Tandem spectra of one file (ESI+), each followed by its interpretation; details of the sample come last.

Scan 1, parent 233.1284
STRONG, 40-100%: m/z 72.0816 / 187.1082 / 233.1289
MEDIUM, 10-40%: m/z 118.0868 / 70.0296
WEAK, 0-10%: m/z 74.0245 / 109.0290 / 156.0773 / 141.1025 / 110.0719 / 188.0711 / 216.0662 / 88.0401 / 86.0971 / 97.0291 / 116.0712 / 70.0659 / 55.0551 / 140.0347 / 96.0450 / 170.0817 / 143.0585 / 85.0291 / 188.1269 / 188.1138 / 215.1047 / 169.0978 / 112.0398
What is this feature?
Tentative composition C13H17N2O2+. The call may need more than this one scan. RT 5.1 min.
Peak assignments: 233.1289 precursor; 188.0711 C11H10NO2+ loss of C2H7N; 141.1025 C7H13N2O+ loss of C6H4O; 118.0868 C5H12NO2+; 109.0290 C6H5O2+; 97.0291 C5H5O2+; 88.0401 C3H6NO2+; 86.0971 C5H12N+; 74.0245 C2H4NO2+; 72.0816 C4H10N+; 70.0296 C3H4NO+

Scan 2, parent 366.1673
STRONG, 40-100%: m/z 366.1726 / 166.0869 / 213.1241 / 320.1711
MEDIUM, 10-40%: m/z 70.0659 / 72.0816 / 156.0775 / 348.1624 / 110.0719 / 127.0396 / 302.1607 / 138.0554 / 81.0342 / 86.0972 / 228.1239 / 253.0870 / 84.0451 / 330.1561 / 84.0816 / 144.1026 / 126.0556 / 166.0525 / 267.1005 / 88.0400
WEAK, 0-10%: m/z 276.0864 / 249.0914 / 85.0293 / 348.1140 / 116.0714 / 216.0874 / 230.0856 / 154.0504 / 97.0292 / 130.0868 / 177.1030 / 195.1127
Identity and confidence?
By mass alone: 156.0775 C6H10N3O2+, 154.0504 C7H8NO3+, 144.1026 C7H14NO2+, 138.0554 C7H8NO2+, 130.0868 C6H12NO2+, 127.0396 C6H7O3+, 126.0556 C6H8NO2+, 116.0714 C5H10NO2+, 110.0719 C5H8N3+, 97.0292 C5H5O2+, 88.0400 C3H6NO2+, 86.0972 C5H12N+, 85.0293 C4H5O2+, 84.0816 C5H10N+, 84.0451 C4H6NO+, 81.0342 C5H5O+, 72.0816 C4H10N+, 70.0659 C4H8N+. RT 5.1 min.

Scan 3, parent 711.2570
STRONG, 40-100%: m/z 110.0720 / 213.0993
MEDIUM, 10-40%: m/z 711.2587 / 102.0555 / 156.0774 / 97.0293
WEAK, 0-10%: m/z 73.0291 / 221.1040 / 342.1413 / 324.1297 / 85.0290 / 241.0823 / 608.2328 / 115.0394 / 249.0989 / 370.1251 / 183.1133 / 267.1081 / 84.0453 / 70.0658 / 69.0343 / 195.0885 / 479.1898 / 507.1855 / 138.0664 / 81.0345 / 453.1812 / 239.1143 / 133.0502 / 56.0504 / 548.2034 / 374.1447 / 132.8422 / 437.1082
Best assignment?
Tentative formulas, best first: C27H43N4O18+, score 0.52. If right, neutral C27H42N4O18, [M+H]+. Under C27H43N4O18+: assigned ions: 608.2328 C24H38N3O15+, 507.1855 C20H31N2O13+, 479.1898 C19H31N2O12+, 342.1413 C12H24NO10+, 324.1297 C12H22NO9+, 267.1081 C10H19O8+, 241.0823 C10H13N2O5+, 221.1040 C10H13N4O2+, 213.0993 C8H13N4O3+, 195.0885 C8H11N4O2+, 183.1133 C9H15N2O2+, 156.0774 C6H10N3O2+, 115.0394 C5H7O3+, 110.0720 C5H8N3+, 102.0555 C4H8NO2+, 97.0293 C5H5O2+, 85.0290 C4H5O2+, 84.0453 C4H6NO+, 73.0291 C3H5O2+, 70.0658 C4H8N+, 69.0343 C4H5O+. RT 5.1 min.

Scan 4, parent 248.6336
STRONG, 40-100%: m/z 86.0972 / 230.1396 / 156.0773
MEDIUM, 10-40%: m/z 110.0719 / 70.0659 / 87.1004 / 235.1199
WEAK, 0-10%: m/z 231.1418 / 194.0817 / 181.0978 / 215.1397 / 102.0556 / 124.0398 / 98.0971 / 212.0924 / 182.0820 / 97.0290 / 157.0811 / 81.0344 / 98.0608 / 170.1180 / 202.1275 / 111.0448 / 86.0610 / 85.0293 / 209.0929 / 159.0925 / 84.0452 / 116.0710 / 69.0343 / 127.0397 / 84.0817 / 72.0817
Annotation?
Unassigned. RT 5.1 min.

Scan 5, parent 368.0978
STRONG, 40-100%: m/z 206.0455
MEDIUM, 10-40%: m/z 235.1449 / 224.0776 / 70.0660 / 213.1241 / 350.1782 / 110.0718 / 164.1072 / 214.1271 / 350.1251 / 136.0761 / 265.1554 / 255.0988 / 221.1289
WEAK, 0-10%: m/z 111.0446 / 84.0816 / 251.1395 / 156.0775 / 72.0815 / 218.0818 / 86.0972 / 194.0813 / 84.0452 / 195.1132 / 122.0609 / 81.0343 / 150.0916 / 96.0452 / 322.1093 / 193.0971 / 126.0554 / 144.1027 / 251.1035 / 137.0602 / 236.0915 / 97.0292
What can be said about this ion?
Neutral losses: C6H10O5 to 206.0455. By mass alone: 156.0775 C6H10N3O2+, 136.0761 C8H10NO+, 122.0609 C7H8NO+, 111.0446 C6H7O2+, 110.0718 C5H8N3+, 96.0452 C5H6NO+, 86.0972 C5H12N+, 84.0816 C5H10N+, 84.0452 C4H6NO+, 81.0343 C5H5O+, 72.0815 C4H10N+, 70.0660 C4H8N+. RT 5.1 min.

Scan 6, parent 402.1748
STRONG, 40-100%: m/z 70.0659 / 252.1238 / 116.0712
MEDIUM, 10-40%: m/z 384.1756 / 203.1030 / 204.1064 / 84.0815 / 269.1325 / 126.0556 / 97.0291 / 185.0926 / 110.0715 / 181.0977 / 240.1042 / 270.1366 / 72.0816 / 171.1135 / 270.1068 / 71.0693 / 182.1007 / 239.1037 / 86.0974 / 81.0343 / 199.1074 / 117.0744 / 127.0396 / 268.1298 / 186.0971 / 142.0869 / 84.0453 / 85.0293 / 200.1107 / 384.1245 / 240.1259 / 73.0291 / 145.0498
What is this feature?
By mass alone: 171.1135 C8H15N2O2+, 142.0869 C7H12NO2+, 127.0396 C6H7O3+, 126.0556 C6H8NO2+, 116.0712 C5H10NO2+, 110.0715 C5H8N3+, 97.0291 C5H5O2+, 86.0974 C5H12N+, 85.0293 C4H5O2+, 84.0815 C5H10N+, 84.0453 C4H6NO+, 81.0343 C5H5O+, 73.0291 C3H5O2+, 72.0816 C4H10N+, 70.0659 C4H8N+. RT 5.2 min.

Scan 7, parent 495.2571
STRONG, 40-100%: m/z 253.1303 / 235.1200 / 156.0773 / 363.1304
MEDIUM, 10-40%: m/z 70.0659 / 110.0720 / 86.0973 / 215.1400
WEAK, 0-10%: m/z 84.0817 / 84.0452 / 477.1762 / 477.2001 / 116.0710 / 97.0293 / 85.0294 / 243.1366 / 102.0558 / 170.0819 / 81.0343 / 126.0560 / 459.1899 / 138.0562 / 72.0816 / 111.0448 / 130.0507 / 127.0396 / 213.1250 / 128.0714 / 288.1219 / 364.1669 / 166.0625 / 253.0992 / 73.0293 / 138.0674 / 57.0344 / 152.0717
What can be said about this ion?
By mass alone: 170.0819 C8H12NO3+, 156.0773 C6H10N3O2+, 116.0710 C5H10NO2+, 110.0720 C5H8N3+, 102.0558 C4H8NO2+, 97.0293 C5H5O2+, 86.0973 C5H12N+, 85.0294 C4H5O2+, 84.0817 C5H10N+, 84.0452 C4H6NO+, 81.0343 C5H5O+, 70.0659 C4H8N+. RT 5.2 min.

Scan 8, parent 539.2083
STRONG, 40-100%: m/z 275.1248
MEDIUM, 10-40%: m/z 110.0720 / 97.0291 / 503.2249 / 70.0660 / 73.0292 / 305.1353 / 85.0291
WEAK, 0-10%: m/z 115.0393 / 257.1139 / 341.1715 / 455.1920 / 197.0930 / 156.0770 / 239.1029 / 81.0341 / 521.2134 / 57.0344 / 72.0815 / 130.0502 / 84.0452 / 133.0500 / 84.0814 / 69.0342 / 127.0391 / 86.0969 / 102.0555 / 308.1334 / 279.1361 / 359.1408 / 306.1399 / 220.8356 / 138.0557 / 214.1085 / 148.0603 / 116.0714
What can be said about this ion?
By mass alone: 156.0770 C6H10N3O2+, 130.0502 C5H8NO3+, 115.0393 C5H7O3+, 110.0720 C5H8N3+, 97.0291 C5H5O2+, 86.0969 C5H12N+, 85.0291 C4H5O2+, 84.0814 C5H10N+, 84.0452 C4H6NO+, 81.0341 C5H5O+, 73.0292 C3H5O2+, 72.0815 C4H10N+, 70.0660 C4H8N+, 69.0342 C4H5O+, 57.0344 C3H5O+. RT 5.2 min.

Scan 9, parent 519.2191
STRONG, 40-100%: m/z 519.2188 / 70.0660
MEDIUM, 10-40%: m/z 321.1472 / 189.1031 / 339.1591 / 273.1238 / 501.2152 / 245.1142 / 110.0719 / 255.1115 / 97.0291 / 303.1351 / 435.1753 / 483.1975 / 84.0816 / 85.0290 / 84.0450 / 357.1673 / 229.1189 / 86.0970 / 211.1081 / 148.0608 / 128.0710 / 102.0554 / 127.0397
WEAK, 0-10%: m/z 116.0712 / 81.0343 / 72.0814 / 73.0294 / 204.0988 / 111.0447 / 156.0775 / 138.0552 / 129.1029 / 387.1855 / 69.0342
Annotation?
Neutral losses: C6H10O5 to 357.1673. By mass alone: 156.0775 C6H10N3O2+, 129.1029 C6H13N2O+, 128.0710 C6H10NO2+, 127.0397 C6H7O3+, 116.0712 C5H10NO2+, 111.0447 C6H7O2+, 110.0719 C5H8N3+, 102.0554 C4H8NO2+, 97.0291 C5H5O2+, 86.0970 C5H12N+, 85.0290 C4H5O2+, 84.0816 C5H10N+, 84.0450 C4H6NO+, 81.0343 C5H5O+, 72.0814 C4H10N+, 70.0660 C4H8N+, 69.0342 C4H5O+. RT 5.2 min.

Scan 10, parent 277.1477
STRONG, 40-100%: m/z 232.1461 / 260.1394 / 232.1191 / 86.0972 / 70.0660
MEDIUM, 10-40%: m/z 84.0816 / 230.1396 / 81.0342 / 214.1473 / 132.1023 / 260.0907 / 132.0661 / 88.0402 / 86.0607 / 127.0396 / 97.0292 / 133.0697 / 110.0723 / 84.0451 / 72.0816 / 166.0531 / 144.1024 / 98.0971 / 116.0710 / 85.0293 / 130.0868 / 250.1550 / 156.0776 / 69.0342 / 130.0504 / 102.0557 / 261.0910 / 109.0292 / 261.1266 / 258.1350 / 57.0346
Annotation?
By mass alone: 98.0971 C6H12N+, 86.0972 C5H12N+, 85.0293 C4H5O2+, 84.0816 C5H10N+, 72.0816 C4H10N+, 70.0660 C4H8N+, 69.0342 C4H5O+. RT 5.2 min.

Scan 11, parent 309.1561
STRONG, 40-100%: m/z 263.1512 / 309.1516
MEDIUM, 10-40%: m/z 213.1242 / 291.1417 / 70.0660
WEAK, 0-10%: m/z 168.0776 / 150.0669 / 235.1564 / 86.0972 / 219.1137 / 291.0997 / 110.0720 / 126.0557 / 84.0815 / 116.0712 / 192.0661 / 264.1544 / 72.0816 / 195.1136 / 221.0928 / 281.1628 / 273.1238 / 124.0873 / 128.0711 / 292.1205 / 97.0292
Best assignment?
Neutral losses: CH2O2 to 263.1512. Tentative formulas, best first: C14H21N4O4+, score 0.82. If right, neutral C14H20N4O4, [M+H]+. Under C14H21N4O4+: fragment formulas: 263.1512 C13H19N4O2+, 235.1564 C12H19N4O+, 219.1137 C12H15N2O2+, 213.1242 C10H17N2O3+, 168.0776 C7H10N3O2+, 150.0669 C7H8N3O+, 126.0557 C6H8NO2+, 110.0720 C5H8N3+, 86.0972 C5H12N+, 70.0660 C4H8N+. RT 5.2 min.

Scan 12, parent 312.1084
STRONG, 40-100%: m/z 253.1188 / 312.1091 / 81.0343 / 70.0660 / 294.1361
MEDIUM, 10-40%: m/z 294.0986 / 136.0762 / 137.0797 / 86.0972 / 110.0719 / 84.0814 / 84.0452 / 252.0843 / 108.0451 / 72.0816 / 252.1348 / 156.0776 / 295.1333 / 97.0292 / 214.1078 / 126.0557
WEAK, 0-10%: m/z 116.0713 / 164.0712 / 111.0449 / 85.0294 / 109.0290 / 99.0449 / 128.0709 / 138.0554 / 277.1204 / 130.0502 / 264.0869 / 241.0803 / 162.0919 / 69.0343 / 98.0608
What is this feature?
Tentative composition C14H18NO7+. Another ion of the same compound would help confirm this. RT 5.2 min.
Peak assignments: 312.1091 precursor; 294.0986 C14H16NO6+ loss of H2O; 264.0869 C13H14NO5+ loss of CH4O2; 214.1078 C10H16NO4+ loss of C4H2O3; 164.0712 C9H10NO2+; 162.0919 C10H12NO+; 138.0554 C7H8NO2+; 136.0762 C8H10NO+; 130.0502 C5H8NO3+; 128.0709 C6H10NO2+; 126.0557 C6H8NO2+; 116.0713 C5H10NO2+; 111.0449 C6H7O2+; 109.0290 C6H5O2+; 108.0451 C6H6NO+; 99.0449 C5H7O2+; 98.0608 C5H8NO+; 97.0292 C5H5O2+; 86.0972 C5H12N+; 85.0294 C4H5O2+; 84.0814 C5H10N+; 84.0452 C4H6NO+; 81.0343 C5H5O+; 72.0816 C4H10N+; 70.0660 C4H8N+; 69.0343 C4H5O+

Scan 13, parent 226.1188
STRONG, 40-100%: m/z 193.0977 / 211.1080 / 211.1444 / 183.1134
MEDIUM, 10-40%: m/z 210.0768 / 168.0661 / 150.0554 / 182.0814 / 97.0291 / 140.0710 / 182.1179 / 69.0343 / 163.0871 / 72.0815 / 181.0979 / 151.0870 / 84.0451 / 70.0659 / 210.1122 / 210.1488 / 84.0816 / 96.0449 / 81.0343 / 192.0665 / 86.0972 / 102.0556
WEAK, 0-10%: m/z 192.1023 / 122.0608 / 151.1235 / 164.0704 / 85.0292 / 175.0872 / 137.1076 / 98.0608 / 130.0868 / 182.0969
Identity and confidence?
Tentative composition C10H16N3O3+. The call may need more than this one scan. RT 5.2 min.
Peak assignments: 183.1134 C9H15N2O2+ loss of HNCO; 182.0814 C9H12NO3+ loss of CH4N2; 181.0979 C9H13N2O2+ loss of CH3NO; 168.0661 C8H10NO3+ loss of C2H6N2; 164.0704 C9H10NO2+ loss of CH6N2O; 163.0871 C9H11N2O+ loss of CH5NO2; 151.1235 C9H15N2+ loss of CHNO3; 151.0870 C8H11N2O+ loss of C2H5NO2; 150.0554 C8H8NO2+ loss of C2H8N2O; 140.0710 C7H10NO2+ loss of C3H6N2O; 137.1076 C8H13N2+ loss of C2H3NO3; 130.0868 C6H12NO2+ loss of C4H4N2O; 122.0608 C7H8NO+; 102.0556 C4H8NO2+; 98.0608 C5H8NO+; 97.0291 C5H5O2+; 96.0449 C5H6NO+; 86.0972 C5H12N+; 85.0292 C4H5O2+; 84.0816 C5H10N+; 84.0451 C4H6NO+; 81.0343 C5H5O+; 72.0815 C4H10N+; 70.0659 C4H8N+; 69.0343 C4H5O+
Possible structures for C10H15N3O3 [M+H]+ (probability): 5-oxo-N-(pyrrolidine-2-carbonyl)pyrrolidine-2-carboxamide, O=C1CCC(C(=O)NC(=O)C2CCCN2)N1 (0.13); none of these (0.87)

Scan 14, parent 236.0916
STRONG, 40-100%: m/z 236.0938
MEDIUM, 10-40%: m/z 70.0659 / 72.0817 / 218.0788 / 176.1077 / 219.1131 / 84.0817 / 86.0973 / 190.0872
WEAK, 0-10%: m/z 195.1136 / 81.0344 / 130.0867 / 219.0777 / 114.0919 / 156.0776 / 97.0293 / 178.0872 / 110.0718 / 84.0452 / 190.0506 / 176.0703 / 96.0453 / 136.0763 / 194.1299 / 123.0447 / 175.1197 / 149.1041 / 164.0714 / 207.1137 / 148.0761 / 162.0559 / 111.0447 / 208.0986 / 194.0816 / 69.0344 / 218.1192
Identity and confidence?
Tentative composition C12H14NO4+. RT 5.2 min.
Peak assignments: 236.0938 precursor; 208.0986 C11H14NO3+ loss of CO; 194.0816 C10H12NO3+ loss of C2H2O; 190.0872 C11H12NO2+ loss of CH2O2; 190.0506 C10H8NO3+ loss of C2H6O; 178.0872 C10H12NO2+ loss of C2H2O2; 164.0714 C9H10NO2+ loss of C3H4O2; 162.0559 C9H8NO2+ loss of C3H6O2; 148.0761 C9H10NO+ loss of C3H4O3; 136.0763 C8H10NO+; 123.0447 C7H7O2+; 111.0447 C6H7O2+; 97.0293 C5H5O2+; 96.0453 C5H6NO+; 84.0817 C5H10N+; 84.0452 C4H6NO+; 81.0344 C5H5O+; 72.0817 C4H10N+; 70.0659 C4H8N+; 69.0344 C4H5O+
Possible structures for C12H13NO4 [M+H]+ (probability): O=C(O)C1C2C=CC3(CN(C4CC4)C(=O)C13)O2 (0.10); 4-(4-acetamidophenyl)-4-oxobutanoic acid, CC(=O)Nc1ccc(C(=O)CCC(=O)O)cc1 (0.07); none of these (0.83)

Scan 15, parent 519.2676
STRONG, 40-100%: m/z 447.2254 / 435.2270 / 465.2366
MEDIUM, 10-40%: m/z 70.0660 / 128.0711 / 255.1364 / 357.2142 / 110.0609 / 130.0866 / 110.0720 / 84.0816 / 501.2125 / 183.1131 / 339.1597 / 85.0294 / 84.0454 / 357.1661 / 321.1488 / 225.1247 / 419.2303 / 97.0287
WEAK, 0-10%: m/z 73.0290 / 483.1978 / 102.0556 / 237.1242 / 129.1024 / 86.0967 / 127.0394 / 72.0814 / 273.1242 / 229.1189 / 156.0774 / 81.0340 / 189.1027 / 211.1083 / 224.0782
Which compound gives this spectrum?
By mass alone: 156.0774 C6H10N3O2+, 130.0866 C6H12NO2+, 128.0711 C6H10NO2+, 127.0394 C6H7O3+, 110.0720 C5H8N3+, 110.0609 C6H8NO+, 102.0556 C4H8NO2+, 97.0287 C5H5O2+, 86.0967 C5H12N+, 85.0294 C4H5O2+, 84.0816 C5H10N+, 84.0454 C4H6NO+, 81.0340 C5H5O+, 73.0290 C3H5O2+, 72.0814 C4H10N+, 70.0660 C4H8N+. RT 5.2 min.

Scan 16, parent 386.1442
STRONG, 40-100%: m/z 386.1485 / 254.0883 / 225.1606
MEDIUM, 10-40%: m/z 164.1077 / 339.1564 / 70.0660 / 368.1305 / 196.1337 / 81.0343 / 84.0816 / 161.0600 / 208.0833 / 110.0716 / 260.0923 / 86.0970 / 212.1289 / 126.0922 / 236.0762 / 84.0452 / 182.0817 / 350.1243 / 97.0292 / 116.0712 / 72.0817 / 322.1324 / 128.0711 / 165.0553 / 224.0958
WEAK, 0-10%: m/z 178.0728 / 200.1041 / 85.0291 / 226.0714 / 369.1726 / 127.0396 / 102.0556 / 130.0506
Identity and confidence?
Neutral losses: 2 H2O to 350.1243. By mass alone: 164.1077 C10H14NO+, 130.0506 C5H8NO3+, 128.0711 C6H10NO2+, 127.0396 C6H7O3+, 126.0922 C7H12NO+, 116.0712 C5H10NO2+, 110.0716 C5H8N3+, 102.0556 C4H8NO2+, 97.0292 C5H5O2+, 86.0970 C5H12N+, 85.0291 C4H5O2+, 84.0816 C5H10N+, 84.0452 C4H6NO+, 81.0343 C5H5O+, 72.0817 C4H10N+, 70.0660 C4H8N+. RT 5.2 min.

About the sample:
Source given for the study: cereal vinegar sediment (food)
Instrument: Q Exactive HF-X
Material: cereal vinegar sediment
Extract: 80% methanol
Method: positive mode, HSS T3, Q Exactive HF-X
Dataset: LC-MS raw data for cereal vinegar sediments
Tags: cereal vinegar sediment, LC-MS
Accession: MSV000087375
